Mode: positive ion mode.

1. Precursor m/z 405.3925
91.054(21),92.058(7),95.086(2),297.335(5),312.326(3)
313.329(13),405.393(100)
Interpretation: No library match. Formula: undetermined. Small ions: 95.086 C7H11+, 91.054 C7H7+. Often a marker: 91.054 (benzyl or tropylium); isomers are possible. Retention 10.2 min.

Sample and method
Acquired on: Q-Exactive
Run type: blank
Method: Q-Exactive LC-MS/MS
Study: DOM Scripps Pier - 02162016
Tags: dissolved organic matter, metabolomics, non-targted LC-MS/MS
Repository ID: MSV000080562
